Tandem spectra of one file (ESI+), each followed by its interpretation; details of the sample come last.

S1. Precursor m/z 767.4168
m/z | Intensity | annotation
107.0826 | 66 | 
133.1006 | 78 | C10H13+
182.0718 | 67 | 
207.1029 | 77 | 
211.1728 | 78 | 
294.0283 | 66 | 
304.0918 | 84 | 
342.1626 | 68 | 
347.1409 | 67 | 
392.2039 | 100 | 
393.1838 | 70 | C28H25O2+
395.1984 | 999 | 
396.2018 | 409 | 
407.1951 | 114 | 
435.1001 | 71 | 
445.2339 | 78 | 
451.0252 | 81 | 
470.0491 | 67 | 
482.1370 | 78 | 
537.2210 | 68 | 
567.1545 | 68 | 
569.2147 | 70 | 
What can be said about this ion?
Tentatively Megastigm-5-en-4-one 9-glucoside, CC1=C(CCC(C)OC2OC(CO)C(O)C(O)C2O)C(C)(C)CCC1=O or a related isomer (C19H32O7, [2M+Na]+). Class: Fatty Acyls. This ion alone may not settle the call. Confidence 0.52. It comes off at 3.9 min.

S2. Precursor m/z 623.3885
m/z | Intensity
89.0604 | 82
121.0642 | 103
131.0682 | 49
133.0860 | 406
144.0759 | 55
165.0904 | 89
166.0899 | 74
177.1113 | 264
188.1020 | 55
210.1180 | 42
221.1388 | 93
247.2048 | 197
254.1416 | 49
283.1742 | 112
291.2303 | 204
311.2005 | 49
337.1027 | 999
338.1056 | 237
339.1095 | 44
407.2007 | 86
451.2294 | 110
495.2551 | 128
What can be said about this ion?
Low-mass fragments fit 144.0759 C5H10N3O2+, 133.0860 C6H13O3+. Commonly read as 133.0860 (polyethylene glycol unit), though other structures fit. It comes off at 6.8 min.

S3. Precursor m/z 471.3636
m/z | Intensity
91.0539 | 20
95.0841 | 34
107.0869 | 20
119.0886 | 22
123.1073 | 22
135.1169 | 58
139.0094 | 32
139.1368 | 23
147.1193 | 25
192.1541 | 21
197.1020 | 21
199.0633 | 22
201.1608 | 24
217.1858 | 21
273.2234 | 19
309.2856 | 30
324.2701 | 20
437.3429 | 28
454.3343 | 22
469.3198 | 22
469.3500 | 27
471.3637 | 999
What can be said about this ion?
Low-mass fragments fit 135.1169 C10H15+, 91.0539 C7H7+. Commonly read as 91.0539 (benzyl or tropylium), though other structures fit. It comes off at 8.9 min.

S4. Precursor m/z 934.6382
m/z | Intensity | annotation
415.1774 | 377 | C26H25NO4+•
471.2356 | 999 | C27H35O7+
472.2379 | 189 | 
527.2981 | 805 | C31H43O7+
528.2990 | 277 | 
529.2891 | 88 | 
563.2257 | 146 | 
581.2349 | 350 | C32H37O10+
582.2359 | 110 | 
583.3677 | 123 | C31H53NO9+•
619.2956 | 142 | 
637.2961 | 676 | C36H45O10+
638.3013 | 308 | 
639.4182 | 205 | 
641.4395 | 96 | C39H61O7+
675.3546 | 315 | 
693.3624 | 704 | C40H53O10+
694.3669 | 274 | 
731.4025 | 309 | 
732.4205 | 148 | C44H60O9+•
749.4230 | 625 | C44H61O10+
750.4235 | 337 | 
Annotation?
Tentative composition C56H88NO10+. Confidence 0.48. It comes off at 10.0 min.

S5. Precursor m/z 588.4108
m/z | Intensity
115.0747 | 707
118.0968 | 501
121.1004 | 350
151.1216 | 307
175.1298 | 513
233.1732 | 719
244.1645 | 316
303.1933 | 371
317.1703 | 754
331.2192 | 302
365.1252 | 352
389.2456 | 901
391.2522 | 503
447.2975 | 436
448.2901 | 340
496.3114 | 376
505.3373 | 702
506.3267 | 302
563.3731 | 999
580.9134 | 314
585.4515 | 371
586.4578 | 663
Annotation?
Low-mass fragments fit 121.1004 C9H13+, 118.0968 C4H12N3O+. It comes off at 10.5 min.

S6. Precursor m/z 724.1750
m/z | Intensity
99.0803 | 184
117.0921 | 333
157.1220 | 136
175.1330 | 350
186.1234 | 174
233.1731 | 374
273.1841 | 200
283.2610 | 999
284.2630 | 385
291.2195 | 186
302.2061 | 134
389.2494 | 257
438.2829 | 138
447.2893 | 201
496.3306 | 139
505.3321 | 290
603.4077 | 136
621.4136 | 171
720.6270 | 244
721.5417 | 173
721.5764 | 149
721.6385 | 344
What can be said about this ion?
Low-mass fragments fit 157.1220 C9H17O2+, 99.0803 C6H11O+. It comes off at 10.7 min.

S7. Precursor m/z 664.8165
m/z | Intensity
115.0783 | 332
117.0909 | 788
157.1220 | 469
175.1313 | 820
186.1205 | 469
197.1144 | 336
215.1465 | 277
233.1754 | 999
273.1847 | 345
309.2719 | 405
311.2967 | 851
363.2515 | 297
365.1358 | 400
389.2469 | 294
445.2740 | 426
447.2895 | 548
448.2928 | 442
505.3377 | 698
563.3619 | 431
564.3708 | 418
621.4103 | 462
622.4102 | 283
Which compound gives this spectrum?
Low-mass fragments fit 157.1220 C9H17O2+, 117.0909 C6H13O2+. It comes off at 12.0 min.

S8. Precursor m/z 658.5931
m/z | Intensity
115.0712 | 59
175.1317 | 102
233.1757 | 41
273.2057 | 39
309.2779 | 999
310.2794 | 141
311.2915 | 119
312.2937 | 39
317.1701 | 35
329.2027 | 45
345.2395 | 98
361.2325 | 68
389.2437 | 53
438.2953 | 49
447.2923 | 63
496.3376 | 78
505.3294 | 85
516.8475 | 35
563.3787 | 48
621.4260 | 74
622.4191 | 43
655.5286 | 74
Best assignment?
Ranked ion formulas (unconfirmed): C39H80NO6+ (29% of fragment height). It comes off at 12.3 min.

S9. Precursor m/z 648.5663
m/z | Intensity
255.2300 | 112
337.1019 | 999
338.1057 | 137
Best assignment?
Ranked ion formulas (unconfirmed): C37H79NO5P+ (100% of fragment height). It comes off at 12.3 min.

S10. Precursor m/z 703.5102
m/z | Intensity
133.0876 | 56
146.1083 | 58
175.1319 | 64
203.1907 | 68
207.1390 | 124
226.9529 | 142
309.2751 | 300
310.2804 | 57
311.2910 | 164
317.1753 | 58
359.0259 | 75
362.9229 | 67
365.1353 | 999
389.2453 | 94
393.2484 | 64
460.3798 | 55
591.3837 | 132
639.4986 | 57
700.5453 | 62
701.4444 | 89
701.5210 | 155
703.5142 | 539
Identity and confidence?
No annotation. It comes off at 12.4 min.

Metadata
Organism or sample type: Homo sapiens
MS platform: maXis
Study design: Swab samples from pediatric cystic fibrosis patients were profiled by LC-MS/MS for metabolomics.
Clinical group: pediatric cystic fibrosis
Method: maXis LC-MS/MS
Title: Pediatric CF samples
Accession: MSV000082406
